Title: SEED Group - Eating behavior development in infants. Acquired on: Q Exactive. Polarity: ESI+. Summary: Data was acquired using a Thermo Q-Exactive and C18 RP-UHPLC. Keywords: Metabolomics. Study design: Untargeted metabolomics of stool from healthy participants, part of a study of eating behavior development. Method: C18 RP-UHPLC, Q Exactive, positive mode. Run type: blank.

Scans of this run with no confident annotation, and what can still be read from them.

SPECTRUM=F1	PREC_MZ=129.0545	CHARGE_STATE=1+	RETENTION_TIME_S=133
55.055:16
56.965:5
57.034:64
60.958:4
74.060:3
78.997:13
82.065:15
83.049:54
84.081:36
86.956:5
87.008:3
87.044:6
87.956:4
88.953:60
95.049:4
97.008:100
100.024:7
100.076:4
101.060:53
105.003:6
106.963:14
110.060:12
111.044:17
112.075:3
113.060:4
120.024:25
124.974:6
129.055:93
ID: Precursor loses H2O to 111.044, CO to 101.060, CH2O2 to 83.049, C2H2O3 to 55.055. By mass alone: 111.044 C6H7O2+, 101.060 C5H9O2+, 87.044 C4H7O2+, 83.049 C5H7O+, 57.034 C3H5O+, 55.055 C4H7+.

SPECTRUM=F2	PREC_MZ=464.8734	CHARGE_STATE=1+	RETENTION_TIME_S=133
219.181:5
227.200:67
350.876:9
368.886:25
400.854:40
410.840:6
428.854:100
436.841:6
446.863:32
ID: Reads as inorganic or metal-containing ion. Confidence 0.80.

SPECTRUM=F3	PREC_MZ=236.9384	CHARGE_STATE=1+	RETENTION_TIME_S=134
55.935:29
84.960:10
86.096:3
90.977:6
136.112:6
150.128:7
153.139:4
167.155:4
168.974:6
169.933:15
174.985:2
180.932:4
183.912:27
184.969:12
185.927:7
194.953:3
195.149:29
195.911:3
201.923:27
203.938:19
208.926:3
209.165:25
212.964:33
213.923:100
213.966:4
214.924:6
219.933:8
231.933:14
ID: Reads as inorganic or metal-containing ion. Confidence 0.80.

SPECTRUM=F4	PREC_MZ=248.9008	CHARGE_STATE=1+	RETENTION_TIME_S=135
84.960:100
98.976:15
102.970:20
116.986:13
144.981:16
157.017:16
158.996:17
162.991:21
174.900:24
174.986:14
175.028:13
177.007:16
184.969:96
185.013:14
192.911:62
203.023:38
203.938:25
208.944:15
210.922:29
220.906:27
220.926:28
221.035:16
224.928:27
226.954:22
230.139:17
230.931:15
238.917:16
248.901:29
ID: Reads as inorganic or metal-containing ion. Confidence 0.80.

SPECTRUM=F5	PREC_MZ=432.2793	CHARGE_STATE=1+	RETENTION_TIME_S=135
61.075:2
62.085:2
87.044:5 [C4H7O2+]
89.060:100 [C4H9O2+ (piece *CCOCCO)]
133.086:63 [C6H13O3+ (piece *CCOCCOCCO)]
144.956:2
177.112:14 [C8H17O4+ (piece *CCOCCOCCOCCO)]
214.827:3
317.204:3
354.149:3
354.873:3
404.853:12
414.866:11
415.251:9
ID: [M+NH4]+ of C18H38O10, probably Nonaethylene glycol, OCCOCCOCCOCCOCCOCCOCCOCCOCCO. Class: Organooxygen compounds. Confidence 0.86.
Possible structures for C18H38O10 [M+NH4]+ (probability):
  Nonaethylene glycol, OCCOCCOCCOCCOCCOCCOCCOCCOCCO: 0.86
  not listed: 0.14

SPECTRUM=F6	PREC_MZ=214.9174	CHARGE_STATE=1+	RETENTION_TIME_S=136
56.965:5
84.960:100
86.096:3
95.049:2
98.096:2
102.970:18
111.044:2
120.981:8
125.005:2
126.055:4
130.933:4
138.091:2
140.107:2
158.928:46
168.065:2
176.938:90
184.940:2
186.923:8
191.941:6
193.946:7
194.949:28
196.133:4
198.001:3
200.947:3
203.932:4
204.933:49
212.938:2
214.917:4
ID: Reads as inorganic or metal-containing ion. Confidence 0.80.

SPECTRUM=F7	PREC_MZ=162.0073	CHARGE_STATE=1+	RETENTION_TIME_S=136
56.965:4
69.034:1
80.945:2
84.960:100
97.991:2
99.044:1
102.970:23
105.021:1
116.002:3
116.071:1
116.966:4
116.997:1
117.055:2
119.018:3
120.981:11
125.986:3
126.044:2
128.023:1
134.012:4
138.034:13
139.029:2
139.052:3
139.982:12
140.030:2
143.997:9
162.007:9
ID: Reads as metal adduct ion. Confidence 0.64.

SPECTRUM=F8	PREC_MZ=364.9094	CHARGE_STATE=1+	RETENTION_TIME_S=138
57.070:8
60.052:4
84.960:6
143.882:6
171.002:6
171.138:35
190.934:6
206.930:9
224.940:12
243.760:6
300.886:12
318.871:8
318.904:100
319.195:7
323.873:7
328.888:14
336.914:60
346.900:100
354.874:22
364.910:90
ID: Reads as inorganic or metal-containing ion. Confidence 0.80.

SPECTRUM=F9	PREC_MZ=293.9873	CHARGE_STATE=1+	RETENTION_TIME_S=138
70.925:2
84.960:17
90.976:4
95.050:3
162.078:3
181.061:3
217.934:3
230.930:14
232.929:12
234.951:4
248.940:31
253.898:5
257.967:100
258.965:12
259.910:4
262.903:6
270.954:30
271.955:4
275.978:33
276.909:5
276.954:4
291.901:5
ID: Reads as inorganic or metal-containing ion. Confidence 0.80.

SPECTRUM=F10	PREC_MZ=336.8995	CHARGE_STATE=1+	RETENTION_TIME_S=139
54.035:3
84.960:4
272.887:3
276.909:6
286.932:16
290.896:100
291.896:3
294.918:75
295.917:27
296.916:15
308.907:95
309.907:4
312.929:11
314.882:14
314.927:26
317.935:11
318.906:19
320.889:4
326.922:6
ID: Reads as inorganic or metal-containing ion. Confidence 0.80.

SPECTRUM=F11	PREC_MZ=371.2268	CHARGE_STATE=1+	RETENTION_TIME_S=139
67.055:1
73.029:5 [C3H5O2+]
81.070:3
87.044:6 [C4H7O2+]
89.060:100 [C4H9O2+ (piece *CCOCCO)]
90.063:1
95.085:1
107.070:3
109.101:2
129.054:1
131.070:1
133.086:50 [C6H13O3+ (piece *CCOCCOCCO)]
134.089:1
135.117:1
177.112:12 [C8H17O4+ (piece *CCOCCOCCOCCO)]
292.904:1
293.933:1
302.888:1
311.945:2
320.936:2
327.201:4 [C14H31O8+ (C2H4O lost)]
330.921:8
341.866:1
342.882:2
348.932:6
350.874:5
352.872:4
368.888:2
ID: [M+H]+ of C16H34O9, probably Octaethylene glycol, OCCOCCOCCOCCOCCOCCOCCOCCO. Class: Organooxygen compounds. Confidence 0.90.
Possible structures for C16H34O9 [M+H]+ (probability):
  Octaethylene glycol, OCCOCCOCCOCCOCCOCCOCCOCCO: 0.90
  not listed: 0.10

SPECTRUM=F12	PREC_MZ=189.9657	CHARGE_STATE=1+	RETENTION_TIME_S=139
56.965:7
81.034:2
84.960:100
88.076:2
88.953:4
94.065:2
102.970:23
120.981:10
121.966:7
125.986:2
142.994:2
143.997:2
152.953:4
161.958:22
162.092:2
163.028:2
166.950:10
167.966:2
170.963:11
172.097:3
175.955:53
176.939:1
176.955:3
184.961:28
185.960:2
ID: Reads as inorganic or metal-containing ion. Confidence 0.80.

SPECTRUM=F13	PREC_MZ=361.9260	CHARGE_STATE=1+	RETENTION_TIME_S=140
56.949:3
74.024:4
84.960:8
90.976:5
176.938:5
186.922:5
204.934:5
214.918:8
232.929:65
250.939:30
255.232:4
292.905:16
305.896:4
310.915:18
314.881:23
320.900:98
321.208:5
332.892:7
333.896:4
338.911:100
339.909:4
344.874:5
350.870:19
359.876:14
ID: Reads as inorganic or metal-containing ion. Confidence 0.80.

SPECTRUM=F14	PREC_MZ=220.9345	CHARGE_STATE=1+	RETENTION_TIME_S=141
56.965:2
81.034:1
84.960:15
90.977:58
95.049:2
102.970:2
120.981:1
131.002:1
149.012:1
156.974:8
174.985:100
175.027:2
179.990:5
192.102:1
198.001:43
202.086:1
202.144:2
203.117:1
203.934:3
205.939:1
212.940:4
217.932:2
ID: Reads as inorganic or metal-containing ion. Confidence 0.80.

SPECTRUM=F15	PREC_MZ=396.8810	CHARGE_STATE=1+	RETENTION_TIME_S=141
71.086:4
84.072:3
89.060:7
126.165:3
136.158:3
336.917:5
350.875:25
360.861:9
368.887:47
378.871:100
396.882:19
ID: Reads as inorganic or metal-containing ion. Confidence 0.80.

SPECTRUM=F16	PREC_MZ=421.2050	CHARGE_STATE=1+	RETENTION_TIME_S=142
71.086:4 [C5H11+]
227.201:99 [C14H27O2+]
379.870:6
380.904:34
406.659:6
421.202:100 [precursor]
ID: Ion formula probably C17H34NaO10+. This ion alone may not settle the call. Confidence 0.63.

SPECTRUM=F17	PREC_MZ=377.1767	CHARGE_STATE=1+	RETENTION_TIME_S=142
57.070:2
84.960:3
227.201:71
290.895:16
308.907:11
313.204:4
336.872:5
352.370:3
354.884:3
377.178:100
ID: Ion formula probably C15H30NaO9+. This scan alone may not settle the call. Confidence 0.72.

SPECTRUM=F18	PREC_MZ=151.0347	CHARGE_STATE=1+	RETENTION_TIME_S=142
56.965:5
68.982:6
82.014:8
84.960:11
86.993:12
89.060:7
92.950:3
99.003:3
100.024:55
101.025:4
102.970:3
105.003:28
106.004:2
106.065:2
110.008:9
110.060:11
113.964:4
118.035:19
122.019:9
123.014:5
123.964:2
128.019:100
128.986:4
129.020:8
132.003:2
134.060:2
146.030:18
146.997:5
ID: Reads as magnesium adduct ion (MgC5H7N2O2+). This scan alone may not settle the call. Confidence 0.74.

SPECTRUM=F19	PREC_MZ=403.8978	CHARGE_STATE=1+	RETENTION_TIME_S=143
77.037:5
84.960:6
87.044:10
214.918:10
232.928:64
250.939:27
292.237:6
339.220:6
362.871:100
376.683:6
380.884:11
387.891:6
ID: Reads as inorganic or metal-containing ion. Confidence 0.80.
